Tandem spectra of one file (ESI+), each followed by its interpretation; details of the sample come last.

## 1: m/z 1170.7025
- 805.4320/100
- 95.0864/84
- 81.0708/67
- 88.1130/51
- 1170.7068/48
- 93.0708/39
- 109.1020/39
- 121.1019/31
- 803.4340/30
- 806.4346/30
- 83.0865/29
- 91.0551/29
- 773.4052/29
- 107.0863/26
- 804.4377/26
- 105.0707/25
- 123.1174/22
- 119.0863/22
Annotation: By mass alone: 109.1020 C8H13+, 95.0864 C7H11+, 93.0708 C7H9+, 88.1130 C5H14N+, 81.0708 C6H9+. No formula scored well. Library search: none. RT 14.6 min.

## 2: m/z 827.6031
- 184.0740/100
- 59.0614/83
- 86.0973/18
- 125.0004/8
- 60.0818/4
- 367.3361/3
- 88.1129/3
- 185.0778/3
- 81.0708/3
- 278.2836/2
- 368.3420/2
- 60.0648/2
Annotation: By mass alone: 86.0973 C5H12N+, 59.0614 C2H7N2+. No formula scored well. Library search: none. RT 14.6 min.

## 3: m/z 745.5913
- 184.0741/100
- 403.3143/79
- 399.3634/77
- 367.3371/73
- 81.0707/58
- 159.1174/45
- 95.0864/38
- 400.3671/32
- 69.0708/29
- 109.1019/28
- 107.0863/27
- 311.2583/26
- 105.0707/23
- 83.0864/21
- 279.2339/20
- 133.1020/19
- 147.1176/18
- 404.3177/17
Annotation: By mass alone: 159.1174 C12H15+, 109.1019 C8H13+, 95.0864 C7H11+, 81.0707 C6H9+, 69.0708 C5H9+. No formula scored well. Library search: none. RT 14.6 min.

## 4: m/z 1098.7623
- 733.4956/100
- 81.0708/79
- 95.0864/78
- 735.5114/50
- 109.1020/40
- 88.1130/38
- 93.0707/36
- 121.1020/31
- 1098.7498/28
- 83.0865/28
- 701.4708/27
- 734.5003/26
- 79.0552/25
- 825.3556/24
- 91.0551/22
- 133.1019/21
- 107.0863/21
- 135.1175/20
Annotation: By mass alone: 109.1020 C8H13+, 95.0864 C7H11+, 93.0707 C7H9+, 88.1130 C5H14N+, 81.0708 C6H9+. No formula scored well. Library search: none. RT 14.6 min.

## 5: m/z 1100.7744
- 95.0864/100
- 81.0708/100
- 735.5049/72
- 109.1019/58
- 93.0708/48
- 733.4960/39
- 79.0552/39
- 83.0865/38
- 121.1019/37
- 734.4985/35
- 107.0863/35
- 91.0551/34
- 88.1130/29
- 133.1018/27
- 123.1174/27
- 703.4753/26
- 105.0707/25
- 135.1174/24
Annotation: By mass alone: 109.1019 C8H13+, 95.0864 C7H11+, 93.0708 C7H9+, 81.0708 C6H9+, 79.0552 C6H7+. No formula scored well. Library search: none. RT 14.6 min.

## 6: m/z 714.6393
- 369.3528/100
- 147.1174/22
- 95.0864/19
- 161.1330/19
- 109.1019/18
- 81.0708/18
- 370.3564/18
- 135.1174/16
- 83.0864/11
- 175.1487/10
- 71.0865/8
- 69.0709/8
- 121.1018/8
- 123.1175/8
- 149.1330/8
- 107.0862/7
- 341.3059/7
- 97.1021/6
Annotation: Fragments: 369.3528 C27H45+, 161.1330 C12H17+, 147.1174 C11H15+, 109.1019 C8H13+, 95.0864 C7H11+, 81.0708 C6H9+. Ion formula probably C46H84NO4+. Estimated probability 0.76. RT 14.6 min.

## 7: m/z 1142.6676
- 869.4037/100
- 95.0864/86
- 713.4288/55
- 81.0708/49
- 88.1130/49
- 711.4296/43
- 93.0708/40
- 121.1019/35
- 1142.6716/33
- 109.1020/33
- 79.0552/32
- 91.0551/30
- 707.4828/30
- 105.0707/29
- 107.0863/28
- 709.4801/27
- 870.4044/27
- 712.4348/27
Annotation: By mass alone: 121.1019 C9H13+, 95.0864 C7H11+, 93.0708 C7H9+, 88.1130 C5H14N+, 81.0708 C6H9+. No formula scored well. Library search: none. RT 14.6 min.

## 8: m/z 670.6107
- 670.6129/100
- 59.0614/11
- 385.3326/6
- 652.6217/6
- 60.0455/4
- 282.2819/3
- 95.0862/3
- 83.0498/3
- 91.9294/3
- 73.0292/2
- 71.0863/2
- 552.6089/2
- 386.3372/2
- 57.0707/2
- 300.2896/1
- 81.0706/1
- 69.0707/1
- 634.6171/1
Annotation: Ion formula C42H81NNaO3+; adduct and structure open. Another ion of the same compound would help confirm this. Estimated probability 0.97. RT 14.6 min.

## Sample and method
Organism or sample type: Homo sapiens
MS platform: Q-Exactive
Preparation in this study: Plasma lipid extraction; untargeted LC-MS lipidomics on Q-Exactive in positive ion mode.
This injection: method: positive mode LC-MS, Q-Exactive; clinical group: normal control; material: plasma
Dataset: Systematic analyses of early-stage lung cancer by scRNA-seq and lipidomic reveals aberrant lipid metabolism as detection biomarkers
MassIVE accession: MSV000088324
